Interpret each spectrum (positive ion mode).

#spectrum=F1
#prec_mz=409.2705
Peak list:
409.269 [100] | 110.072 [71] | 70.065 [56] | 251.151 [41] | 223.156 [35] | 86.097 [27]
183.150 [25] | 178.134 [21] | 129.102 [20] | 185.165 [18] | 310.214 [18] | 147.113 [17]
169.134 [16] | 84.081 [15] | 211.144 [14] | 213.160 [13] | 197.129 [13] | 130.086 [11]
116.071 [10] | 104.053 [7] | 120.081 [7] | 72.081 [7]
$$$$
Fragments with one fitting formula: 110.072 C5H8N3+, 86.097 C5H12N+, 70.065 C4H8N+. RT = 3.5 min

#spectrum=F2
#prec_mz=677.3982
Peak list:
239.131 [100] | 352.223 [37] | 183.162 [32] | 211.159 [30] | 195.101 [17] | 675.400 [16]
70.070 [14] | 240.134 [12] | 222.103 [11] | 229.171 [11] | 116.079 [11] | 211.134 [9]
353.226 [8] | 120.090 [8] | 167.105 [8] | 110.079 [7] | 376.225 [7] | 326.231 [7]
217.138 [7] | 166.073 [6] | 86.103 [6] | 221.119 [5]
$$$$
Likely formula C32H52N8O8 ([M+H]+, ion C32H53N8O8+). Likely class: Polypeptides. This scan alone may not settle the call. (p = 0.83). RT = 4.1 min

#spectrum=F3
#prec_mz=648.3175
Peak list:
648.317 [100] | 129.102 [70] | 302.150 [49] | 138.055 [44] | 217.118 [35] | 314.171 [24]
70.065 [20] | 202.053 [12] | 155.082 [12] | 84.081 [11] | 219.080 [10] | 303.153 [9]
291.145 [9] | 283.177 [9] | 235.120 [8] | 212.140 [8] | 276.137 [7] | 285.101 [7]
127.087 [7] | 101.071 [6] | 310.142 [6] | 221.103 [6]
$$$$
Fragments: 217.118 C9H17N2O4+, 138.055 C7H8NO2+, 129.102 C6H13N2O+. Likely formula C30H45N7O7S ([M+H]+, ion C30H46N7O7S+). Likely class: Polypeptides. (p = 0.79). RT = 1.5 min

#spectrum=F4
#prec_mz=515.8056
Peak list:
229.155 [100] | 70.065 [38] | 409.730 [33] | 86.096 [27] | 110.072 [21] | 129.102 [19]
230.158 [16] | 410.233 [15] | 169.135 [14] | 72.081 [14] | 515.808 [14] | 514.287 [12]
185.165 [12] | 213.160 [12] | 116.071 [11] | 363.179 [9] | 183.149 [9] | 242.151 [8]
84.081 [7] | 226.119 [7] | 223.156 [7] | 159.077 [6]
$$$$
Fragments with one fitting formula: 110.072 C5H8N3+, 86.096 C5H12N+, 70.065 C4H8N+. RT = 3.9 min

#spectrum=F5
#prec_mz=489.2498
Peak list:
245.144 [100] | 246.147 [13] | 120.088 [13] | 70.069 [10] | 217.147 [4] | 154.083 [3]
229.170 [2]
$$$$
Composition C28H33N4O4+; not identified further. This scan alone may not settle the call. Much of the strong signal is not assigned to this ion. RT = 4.1 min

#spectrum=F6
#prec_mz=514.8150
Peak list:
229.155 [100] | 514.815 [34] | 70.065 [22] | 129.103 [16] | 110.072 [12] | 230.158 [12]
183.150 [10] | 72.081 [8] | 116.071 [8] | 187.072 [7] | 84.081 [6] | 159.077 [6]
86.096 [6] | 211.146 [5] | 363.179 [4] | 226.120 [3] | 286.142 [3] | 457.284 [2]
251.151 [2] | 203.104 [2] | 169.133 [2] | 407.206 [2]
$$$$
Fragments with one fitting formula: 129.103 C6H13N2O+, 110.072 C5H8N3+, 70.065 C4H8N+. RT = 3.9 min

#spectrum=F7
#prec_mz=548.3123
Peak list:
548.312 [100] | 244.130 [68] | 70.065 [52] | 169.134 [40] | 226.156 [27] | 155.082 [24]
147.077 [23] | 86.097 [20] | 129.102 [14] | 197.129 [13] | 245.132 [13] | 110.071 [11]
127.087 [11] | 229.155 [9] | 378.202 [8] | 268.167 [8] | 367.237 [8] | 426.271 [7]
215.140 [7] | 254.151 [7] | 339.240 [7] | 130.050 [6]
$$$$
Fragments with one fitting formula: 169.134 C9H17N2O+, 155.082 C7H11N2O2+, 70.065 C4H8N+. Candidate ion formulas, none certain: C32H42N3O5+ 0.27. RT = 3.9 min

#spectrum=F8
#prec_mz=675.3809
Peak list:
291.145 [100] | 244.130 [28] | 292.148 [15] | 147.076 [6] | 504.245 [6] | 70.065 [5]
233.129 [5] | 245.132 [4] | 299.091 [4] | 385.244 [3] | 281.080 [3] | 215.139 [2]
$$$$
Fragments with one fitting formula: 147.076 C5H11N2O3+, 70.065 C4H8N+. RT = 1.8 min

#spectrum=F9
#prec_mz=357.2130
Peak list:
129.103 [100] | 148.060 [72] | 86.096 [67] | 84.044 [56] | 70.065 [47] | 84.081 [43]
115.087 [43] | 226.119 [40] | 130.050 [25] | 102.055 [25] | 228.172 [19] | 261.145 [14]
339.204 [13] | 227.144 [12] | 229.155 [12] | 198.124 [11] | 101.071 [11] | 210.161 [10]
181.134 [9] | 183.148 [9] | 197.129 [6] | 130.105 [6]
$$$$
Mass differences fit H2O to 339.204, C5H7NO3 to 228.172. Likely formula C16H28N4O5 ([M+H]+, ion C16H29N4O5+). (p = 0.85). RT = 2.0 min

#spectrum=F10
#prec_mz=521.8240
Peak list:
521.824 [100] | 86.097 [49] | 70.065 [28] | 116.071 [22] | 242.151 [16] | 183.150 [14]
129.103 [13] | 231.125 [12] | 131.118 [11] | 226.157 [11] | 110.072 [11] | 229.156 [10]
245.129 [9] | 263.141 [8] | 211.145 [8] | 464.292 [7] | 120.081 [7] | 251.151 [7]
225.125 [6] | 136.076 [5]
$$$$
Fragments with one fitting formula: 116.071 C5H10NO2+, 86.097 C5H12N+, 70.065 C4H8N+. RT = 3.9 min

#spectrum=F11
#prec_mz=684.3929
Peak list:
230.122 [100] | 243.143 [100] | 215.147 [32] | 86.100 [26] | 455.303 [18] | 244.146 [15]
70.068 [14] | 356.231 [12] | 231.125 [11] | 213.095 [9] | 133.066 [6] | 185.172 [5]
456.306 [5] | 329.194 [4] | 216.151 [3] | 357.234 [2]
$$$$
Composition C31H54N7O10+; not identified further. This scan alone may not settle the call. RT = 4.0 min

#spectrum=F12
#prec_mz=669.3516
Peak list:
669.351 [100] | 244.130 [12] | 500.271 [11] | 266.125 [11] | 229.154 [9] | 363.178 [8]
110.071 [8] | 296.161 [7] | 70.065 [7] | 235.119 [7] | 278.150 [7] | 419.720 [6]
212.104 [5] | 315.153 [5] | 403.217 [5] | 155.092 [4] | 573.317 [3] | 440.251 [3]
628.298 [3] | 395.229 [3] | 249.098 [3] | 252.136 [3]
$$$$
Fragments with one fitting formula: 155.092 C6H11N4O+, 110.071 C5H8N3+, 70.065 C4H8N+. RT = 2.8 min

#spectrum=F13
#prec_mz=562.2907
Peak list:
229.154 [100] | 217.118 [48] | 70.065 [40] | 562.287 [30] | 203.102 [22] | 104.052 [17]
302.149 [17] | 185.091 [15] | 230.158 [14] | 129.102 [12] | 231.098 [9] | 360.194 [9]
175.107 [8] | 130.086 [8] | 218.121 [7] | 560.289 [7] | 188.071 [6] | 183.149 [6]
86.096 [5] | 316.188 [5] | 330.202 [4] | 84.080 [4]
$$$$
Main product ions: 229.154 C11H21N2O3+, 217.118 C9H17N2O4+. Likely formula C24H43N5O8S ([M+H]+, ion C24H44N5O8S+). (p = 0.74). RT = 2.4 min

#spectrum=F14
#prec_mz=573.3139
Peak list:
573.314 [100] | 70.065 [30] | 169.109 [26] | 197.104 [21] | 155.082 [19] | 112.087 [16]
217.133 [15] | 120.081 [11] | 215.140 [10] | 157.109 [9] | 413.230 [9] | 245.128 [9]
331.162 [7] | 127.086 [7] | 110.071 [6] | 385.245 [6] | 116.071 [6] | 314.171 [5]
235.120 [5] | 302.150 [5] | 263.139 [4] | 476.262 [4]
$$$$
[M+H]+ of C27H40N8O6; a weak lead is NC(N)=NCCCC(N)C(=O)NCC(=O)N1CCCC1C(=O)NC(Cc1ccccc1)C(=O)N1CCCC1C(=O)O or something close to it. Likely class: Polypeptides. (p = 0.52). RT = 2.8 min.
Ranked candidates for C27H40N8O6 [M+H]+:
  NC(N)=NCCCC(N)C(=O)NCC(=O)N1CCCC1C(=O)NC(Cc1ccccc1)C(=O)N1CCCC1C(=O)O (14%)
  not listed (86%)

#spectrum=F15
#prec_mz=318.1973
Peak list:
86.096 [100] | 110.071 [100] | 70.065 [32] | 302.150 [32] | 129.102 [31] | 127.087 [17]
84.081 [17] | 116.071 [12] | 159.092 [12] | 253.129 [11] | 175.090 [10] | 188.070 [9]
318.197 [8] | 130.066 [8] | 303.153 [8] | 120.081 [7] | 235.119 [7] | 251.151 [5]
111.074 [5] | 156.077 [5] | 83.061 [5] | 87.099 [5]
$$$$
Fragments with one fitting formula: 110.071 C5H8N3+, 86.096 C5H12N+, 70.065 C4H8N+. RT = 3.4 min

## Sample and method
Organism or sample type: Burkholderia
Instrument: impact
Strain: Burkholderia cenocepacia J2315
Medium: LB
Time: 24 h
Extract: solid-phase extraction
Dataset: Burkholderia trimethoprim LB
Keywords: Burkholderia, Trimethoprim
MassIVE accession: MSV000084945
